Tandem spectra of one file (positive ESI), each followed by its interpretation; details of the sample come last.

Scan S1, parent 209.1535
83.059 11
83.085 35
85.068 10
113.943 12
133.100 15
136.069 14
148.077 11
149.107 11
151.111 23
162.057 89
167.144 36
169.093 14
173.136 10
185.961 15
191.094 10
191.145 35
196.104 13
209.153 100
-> Tentative composition C13H21O2+. tR 2.2 min.

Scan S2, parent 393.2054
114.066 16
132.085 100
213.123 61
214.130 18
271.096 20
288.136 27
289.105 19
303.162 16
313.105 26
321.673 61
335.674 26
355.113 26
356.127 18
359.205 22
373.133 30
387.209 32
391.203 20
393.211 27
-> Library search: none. No confident formula. By mass alone: 114.066 C4H8N3O+. tR 3.6 min.

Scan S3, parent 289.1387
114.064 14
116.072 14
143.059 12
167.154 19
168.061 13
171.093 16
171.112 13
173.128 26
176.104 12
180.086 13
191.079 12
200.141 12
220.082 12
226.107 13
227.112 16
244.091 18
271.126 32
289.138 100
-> Tentative composition C12H21N2O6+. This scan alone may not settle the call. tR 0.7 min.

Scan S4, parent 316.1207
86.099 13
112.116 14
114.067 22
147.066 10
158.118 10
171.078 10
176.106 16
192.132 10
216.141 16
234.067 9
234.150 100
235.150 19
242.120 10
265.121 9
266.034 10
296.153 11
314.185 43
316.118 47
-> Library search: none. No confident formula. Neutral losses: C2H2O3 to 242.120. By mass alone: 158.118 C8H16NO2+, 147.066 C7H7N4+. tR 2.5 min.

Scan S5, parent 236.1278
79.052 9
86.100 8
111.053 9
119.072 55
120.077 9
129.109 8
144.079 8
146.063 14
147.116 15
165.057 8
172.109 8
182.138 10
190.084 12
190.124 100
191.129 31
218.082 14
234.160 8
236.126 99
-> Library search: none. No confident formula. tR 1.9 min.

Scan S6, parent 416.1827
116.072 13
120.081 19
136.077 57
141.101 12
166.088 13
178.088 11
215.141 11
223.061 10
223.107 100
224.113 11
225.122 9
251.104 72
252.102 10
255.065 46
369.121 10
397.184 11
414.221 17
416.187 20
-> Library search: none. No confident formula. By mass alone: 120.081 C8H10N+. tR 2.5 min.

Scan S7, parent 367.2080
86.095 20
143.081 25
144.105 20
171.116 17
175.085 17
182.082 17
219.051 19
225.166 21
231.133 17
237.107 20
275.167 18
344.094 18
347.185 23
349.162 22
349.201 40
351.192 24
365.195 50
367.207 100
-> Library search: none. No confident formula. By mass alone: 171.116 C13H15+, 143.081 C6H11N2O2+. tR 3.5 min.

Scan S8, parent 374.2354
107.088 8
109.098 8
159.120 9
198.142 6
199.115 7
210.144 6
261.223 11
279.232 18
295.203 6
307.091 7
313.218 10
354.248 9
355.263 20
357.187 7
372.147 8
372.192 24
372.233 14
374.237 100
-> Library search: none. No confident formula. tR 4.2 min.

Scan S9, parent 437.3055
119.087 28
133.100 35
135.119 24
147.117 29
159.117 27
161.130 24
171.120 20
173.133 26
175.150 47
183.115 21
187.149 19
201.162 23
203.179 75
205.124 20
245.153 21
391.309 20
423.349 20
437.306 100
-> Tentative composition C29H41O3+. tR 6.2 min.

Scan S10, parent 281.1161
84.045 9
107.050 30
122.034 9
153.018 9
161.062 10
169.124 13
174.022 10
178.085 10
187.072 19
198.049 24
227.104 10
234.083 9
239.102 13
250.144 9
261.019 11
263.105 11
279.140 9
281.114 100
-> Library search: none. No confident formula. Neutral losses: H2O to 263.105. By mass alone: 84.045 C4H6NO+. tR 3.2 min.

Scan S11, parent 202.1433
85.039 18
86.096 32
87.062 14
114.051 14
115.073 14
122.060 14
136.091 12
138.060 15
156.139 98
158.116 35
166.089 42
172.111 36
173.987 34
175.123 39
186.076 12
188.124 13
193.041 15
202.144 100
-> C10H20NO3+; most likely C10H19NO3 as [M+H]+. No structure assigned. tR 0.8 min.

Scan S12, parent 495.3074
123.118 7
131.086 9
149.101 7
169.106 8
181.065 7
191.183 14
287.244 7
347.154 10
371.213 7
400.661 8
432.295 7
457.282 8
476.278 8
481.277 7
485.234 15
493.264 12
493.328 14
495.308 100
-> Composition C29H44NaO5+; not identified further. This ion alone may not settle the call. tR 6.0 min.

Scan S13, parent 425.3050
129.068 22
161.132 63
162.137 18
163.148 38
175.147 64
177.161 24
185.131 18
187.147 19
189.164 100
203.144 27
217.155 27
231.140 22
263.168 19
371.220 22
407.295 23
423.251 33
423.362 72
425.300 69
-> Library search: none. No confident formula. Neutral losses: H2O to 407.295. By mass alone: 163.148 C12H19+, 161.132 C12H17+. tR 6.2 min.

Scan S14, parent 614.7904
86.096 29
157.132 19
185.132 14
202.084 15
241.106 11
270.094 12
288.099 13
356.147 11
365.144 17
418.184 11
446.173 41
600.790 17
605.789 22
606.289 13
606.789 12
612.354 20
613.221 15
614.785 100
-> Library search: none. No confident formula. By mass alone: 86.096 C5H12N+. tR 4.0 min.

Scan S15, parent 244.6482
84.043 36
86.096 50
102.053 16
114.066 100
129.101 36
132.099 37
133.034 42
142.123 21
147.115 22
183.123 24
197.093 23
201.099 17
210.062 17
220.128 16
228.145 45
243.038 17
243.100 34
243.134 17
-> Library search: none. No confident formula. tR 1.8 min.

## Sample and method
Source: Mus musculus
MS platform: maXis
Preparation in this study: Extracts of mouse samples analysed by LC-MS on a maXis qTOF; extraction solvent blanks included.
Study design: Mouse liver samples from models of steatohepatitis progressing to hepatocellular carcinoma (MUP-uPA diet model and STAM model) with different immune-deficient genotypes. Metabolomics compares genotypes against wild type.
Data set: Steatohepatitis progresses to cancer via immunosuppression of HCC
Keywords: HCC, NAFLD, NASH
Accession: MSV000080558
